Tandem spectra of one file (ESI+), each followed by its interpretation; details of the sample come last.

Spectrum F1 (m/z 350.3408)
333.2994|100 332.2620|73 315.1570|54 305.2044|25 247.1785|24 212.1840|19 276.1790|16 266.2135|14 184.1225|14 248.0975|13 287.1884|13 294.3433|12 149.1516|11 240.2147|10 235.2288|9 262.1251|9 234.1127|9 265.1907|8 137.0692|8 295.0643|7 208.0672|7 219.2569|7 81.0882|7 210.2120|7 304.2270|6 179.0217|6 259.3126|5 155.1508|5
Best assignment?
The ion is C23H44NO+. A better scan would help confirm this. RT = 35.4 min

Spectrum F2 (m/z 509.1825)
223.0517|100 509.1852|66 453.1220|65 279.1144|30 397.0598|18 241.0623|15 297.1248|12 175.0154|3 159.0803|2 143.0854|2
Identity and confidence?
Reads as metal adduct ion. RT = 35.7 min

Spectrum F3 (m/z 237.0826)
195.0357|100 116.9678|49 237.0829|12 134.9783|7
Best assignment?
Reads as calcium adduct ion (CaC8H21O3S+). RT = 34.5 min

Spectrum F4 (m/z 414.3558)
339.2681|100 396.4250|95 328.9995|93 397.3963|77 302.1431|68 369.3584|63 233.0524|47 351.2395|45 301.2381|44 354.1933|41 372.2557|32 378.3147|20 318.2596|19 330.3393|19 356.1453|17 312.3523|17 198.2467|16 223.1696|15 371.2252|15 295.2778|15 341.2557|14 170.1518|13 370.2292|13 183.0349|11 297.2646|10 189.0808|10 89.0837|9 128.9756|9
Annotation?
Ion formula probably C24H48NO4+. RT = 31.3 min

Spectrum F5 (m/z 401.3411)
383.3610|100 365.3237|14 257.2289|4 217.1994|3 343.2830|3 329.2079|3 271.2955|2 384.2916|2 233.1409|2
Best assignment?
The ion is C27H45O2+. A better scan would help confirm this. Some main peaks are unassigned, so the spectrum may be mixed. RT = 34.6 min

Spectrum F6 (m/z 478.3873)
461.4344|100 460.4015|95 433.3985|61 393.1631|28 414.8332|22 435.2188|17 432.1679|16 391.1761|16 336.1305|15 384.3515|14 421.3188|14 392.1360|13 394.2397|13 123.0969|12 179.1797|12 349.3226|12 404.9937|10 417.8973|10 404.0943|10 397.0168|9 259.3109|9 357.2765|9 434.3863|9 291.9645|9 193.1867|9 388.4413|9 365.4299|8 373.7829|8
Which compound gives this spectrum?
Ion formula probably C29H52NO4+. Some main peaks are unassigned, so the spectrum may be mixed. RT = 31.9 min

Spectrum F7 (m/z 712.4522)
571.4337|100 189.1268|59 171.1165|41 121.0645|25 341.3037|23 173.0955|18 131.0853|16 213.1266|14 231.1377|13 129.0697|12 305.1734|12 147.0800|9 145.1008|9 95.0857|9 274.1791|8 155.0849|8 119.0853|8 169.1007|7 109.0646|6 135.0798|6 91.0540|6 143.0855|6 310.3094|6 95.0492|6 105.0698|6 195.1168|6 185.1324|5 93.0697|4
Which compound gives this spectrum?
Ion formula probably C38H67NO9P+. RT = 31.1 min.
Fragment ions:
91.0540: C7H7+
93.0697: C7H9+
95.0492: C6H7O+
95.0857: C7H11+
105.0698: C8H9+
109.0646: C7H9O+
119.0853: C9H11+
121.0645: C8H9O+
129.0697: C10H9+
131.0853: C10H11+
135.0798: C9H11O+
143.0855: C11H11+
145.1008: C11H13+
147.0800: C10H11O+
155.0849: C12H11+
169.1007: C13H13+
171.1165: C13H15+
173.0955: C12H13O+
185.1324: C14H17+
189.1268: C13H17O+
195.1168: C15H15+
213.1266: C15H17O+
231.1377: C15H19O2+
274.1791: C17H24NO2+
305.1734: C18H25O4+
310.3094: C20H40NO+
341.3037: C21H41O3+
571.4337: C36H59O5+ (loss of C2H8NO4P)

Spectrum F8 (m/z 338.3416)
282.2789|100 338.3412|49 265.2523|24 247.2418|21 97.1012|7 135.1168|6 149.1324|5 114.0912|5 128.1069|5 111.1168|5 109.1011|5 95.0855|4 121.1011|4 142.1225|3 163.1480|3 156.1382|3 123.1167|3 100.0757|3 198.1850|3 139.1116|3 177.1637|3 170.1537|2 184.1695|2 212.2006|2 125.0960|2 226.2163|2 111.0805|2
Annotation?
Ion C22H44NO+, likely [M+H]+ of C22H43NO; structure open. RT = 33.0 min.
Structure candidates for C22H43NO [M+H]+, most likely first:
N-tert-butyloctadec-9-enamide, CCCCCCCCC=CCCCCCCCC(=O)NC(C)(C)C, p=12%
not listed, p=88%
Fragment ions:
95.0855: C7H11+
97.1012: C7H13+
109.1011: C8H13+
111.1168: C8H15+
114.0912: C6H12NO+
121.1011: C9H13+
128.1069: C7H14NO+
135.1168: C10H15+
149.1324: C11H17+ (loss of C11H27NO)
265.2523: C18H33O+ (loss of C4H11N)
282.2789: C18H36NO+ (loss of C4H8)
338.3412: C22H44NO+ precursor

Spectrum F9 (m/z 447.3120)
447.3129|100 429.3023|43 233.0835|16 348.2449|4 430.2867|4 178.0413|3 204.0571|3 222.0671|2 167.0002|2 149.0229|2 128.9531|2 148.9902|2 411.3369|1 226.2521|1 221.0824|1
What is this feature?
Mass differences fit H2O to 429.3023. Tentative formulas, best first: C27H44ClN2O+, score 0.42. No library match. RT = 30.9 min

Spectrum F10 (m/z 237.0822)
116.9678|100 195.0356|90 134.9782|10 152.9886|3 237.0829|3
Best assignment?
Reads as calcium adduct ion (CaC8H21O3S+). RT = 32.0 min

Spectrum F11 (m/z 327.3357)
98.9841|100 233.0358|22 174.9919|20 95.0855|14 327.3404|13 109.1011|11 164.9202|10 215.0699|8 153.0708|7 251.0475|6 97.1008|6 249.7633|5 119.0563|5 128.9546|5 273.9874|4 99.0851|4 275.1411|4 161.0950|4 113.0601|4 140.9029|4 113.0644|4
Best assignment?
By mass alone: 109.1011 C8H13+, 97.1008 C7H13+, 95.0855 C7H11+. No formula scored well. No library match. RT = 30.5 min

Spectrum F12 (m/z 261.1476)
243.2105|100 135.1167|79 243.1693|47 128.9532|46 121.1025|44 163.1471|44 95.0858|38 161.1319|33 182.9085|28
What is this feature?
Ion formula probably C16H21O3+. RT = 31.9 min

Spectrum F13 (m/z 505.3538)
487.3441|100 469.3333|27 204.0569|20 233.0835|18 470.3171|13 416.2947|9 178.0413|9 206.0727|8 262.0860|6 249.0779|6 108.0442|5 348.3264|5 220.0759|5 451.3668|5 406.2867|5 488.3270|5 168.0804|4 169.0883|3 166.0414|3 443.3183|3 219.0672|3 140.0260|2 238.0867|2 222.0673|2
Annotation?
Mass differences fit H2O to 487.3441, H2O + NH3 to 470.3171, 2 H2O to 469.3333. Tentative formulas, best first: C31H45N4O2+, score 0.11. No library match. RT = 33.8 min

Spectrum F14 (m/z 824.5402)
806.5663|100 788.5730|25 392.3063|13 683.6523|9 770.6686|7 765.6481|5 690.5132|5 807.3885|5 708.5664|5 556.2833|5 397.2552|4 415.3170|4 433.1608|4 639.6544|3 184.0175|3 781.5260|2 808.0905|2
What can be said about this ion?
The ion is C45H79NO10P+. A better scan would help confirm this. Some main peaks are unassigned, so the spectrum may be mixed. RT = 32.8 min

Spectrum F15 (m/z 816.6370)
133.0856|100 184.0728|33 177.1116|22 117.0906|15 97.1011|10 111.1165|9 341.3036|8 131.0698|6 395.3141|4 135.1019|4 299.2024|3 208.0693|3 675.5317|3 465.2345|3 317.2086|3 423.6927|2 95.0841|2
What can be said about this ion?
By mass alone: 111.1165 C8H15+, 97.1011 C7H13+. No formula scored well. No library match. RT = 30.9 min

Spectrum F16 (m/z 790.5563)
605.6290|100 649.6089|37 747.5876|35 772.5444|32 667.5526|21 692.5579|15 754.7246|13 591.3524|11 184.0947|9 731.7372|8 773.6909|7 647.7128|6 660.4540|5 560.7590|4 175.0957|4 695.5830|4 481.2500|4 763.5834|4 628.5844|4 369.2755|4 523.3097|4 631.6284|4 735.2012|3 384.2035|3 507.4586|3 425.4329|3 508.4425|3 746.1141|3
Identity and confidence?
Ion formula probably C42H81NO10P+. RT = 35.3 min

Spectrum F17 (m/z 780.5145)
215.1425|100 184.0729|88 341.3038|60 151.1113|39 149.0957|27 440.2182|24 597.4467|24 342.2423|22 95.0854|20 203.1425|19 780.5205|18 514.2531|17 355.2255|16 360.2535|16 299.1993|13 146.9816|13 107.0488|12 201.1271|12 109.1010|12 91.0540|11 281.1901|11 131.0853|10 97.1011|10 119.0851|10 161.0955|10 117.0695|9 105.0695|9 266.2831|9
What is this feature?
Ion formula probably C43H75NO9P+. RT = 32.5 min.
Fragment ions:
91.0540: C7H7+
95.0854: C7H11+
97.1011: C7H13+
105.0695: C8H9+
107.0488: C7H7O+
109.1010: C8H13+
117.0695: C9H9+
119.0851: C9H11+
131.0853: C10H11+
149.0957: C10H13O+
151.1113: C10H15O+
161.0955: C11H13O+
184.0729: C5H15NO4P+
201.1271: C14H17O+
203.1425: C14H19O+
215.1425: C15H19O+
266.2831: C18H36N+
281.1901: C20H25O+
341.3038: C21H41O3+
342.2423: C22H32NO2+
360.2535: C22H34NO3+
440.2182: C22H35NO6P+
514.2531: C25H41NO8P+
597.4467: C31H66O8P+ (loss of C12H9NO)
780.5205: C43H75NO9P+ precursor

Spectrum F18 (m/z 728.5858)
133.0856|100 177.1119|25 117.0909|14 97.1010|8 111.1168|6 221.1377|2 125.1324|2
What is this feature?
[M+NH4]+ of C38H78O11; a weak lead is CCCCCCCCCCCCCCCCCCOCCOCCOCCOCCOCCOCCOCCOCCOCCOCCO or something close to it. Class: Organooxygen compounds. RT = 32.0 min.
Structure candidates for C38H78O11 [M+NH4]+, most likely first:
CCCCCCCCCCCCCCCCCCOCCOCCOCCOCCOCCOCCOCCOCCOCCOCCO, p=63%
not listed, p=37%
Fragment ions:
97.1010: C7H13+
111.1168: C8H15+
117.0909: C6H13O2+

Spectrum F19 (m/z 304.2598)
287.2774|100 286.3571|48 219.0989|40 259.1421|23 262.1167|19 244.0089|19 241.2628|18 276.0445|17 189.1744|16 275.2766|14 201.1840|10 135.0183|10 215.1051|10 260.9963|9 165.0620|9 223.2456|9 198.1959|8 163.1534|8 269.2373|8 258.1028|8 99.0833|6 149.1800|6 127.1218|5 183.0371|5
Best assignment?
The ion is C18H35NNaO+. This ion alone may not settle the call. RT = 34.3 min

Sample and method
Sample origin: Mus musculus
Acquired on: LTQ Orbitrap Velos
Strain: C57BL/6J
Extract: MPLEx chloroform/methanol, lipid phase
Material: brain cortex
Method: LC-MS/MS lipidomics, positive mode, C18 150 mm
Treatment: mock (PBS)
Time: 4 days
Data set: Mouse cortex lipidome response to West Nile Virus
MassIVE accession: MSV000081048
